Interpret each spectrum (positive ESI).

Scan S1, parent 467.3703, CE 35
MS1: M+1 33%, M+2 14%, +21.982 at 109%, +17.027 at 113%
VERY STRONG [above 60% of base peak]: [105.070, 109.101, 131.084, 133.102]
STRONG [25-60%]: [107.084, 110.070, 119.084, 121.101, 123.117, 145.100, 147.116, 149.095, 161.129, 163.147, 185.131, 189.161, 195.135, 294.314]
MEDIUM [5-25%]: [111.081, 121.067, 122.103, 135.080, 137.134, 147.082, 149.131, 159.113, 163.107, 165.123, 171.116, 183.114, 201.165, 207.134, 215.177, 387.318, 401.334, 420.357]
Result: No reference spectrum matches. Formula: undetermined. Low-mass fragments fit 171.116 C13H15+, 163.147 C12H19+, 163.107 C6H15N2O3+, 149.131 C11H17+, 149.095 C10H13O+, 147.116 C11H15+, 145.100 C11H13+, 119.084 C9H11+, 110.070 C5H8N3+. tR 9.6 min.

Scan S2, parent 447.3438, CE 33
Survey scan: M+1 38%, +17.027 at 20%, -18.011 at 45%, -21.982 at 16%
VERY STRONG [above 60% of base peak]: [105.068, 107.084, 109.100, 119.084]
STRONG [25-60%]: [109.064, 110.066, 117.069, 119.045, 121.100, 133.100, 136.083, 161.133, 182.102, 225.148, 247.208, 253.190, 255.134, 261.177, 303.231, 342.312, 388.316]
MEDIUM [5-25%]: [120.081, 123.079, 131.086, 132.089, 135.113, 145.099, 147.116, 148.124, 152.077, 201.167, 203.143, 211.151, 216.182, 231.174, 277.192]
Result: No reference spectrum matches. Formula: undetermined. Low-mass fragments fit 147.116 C11H15+, 121.100 C9H13+, 119.084 C9H11+, 117.069 C9H9+, 109.064 C7H9O+. tR 9.6 min.

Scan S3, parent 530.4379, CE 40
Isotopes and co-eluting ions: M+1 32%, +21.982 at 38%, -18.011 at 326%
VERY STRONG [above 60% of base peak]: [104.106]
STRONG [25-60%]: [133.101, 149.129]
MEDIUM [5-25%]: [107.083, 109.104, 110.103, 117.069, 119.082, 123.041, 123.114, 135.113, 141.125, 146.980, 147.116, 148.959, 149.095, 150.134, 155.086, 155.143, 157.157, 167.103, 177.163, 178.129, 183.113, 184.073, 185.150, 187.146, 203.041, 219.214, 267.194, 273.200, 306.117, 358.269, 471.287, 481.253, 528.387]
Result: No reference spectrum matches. Formula: undetermined. Low-mass fragments fit 157.157 C10H21O+, 149.095 C10H13O+, 147.116 C11H15+, 117.069 C9H9+, 104.106 C5H14NO+. tR 9.6 min.

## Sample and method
Species: Homo sapiens
Mass spectrometer: Agilent 6550 QTOF
This injection: method: RPLC positive mode; material: follicular fluid; fertility status: Control; sample source: Follicular fluid
Data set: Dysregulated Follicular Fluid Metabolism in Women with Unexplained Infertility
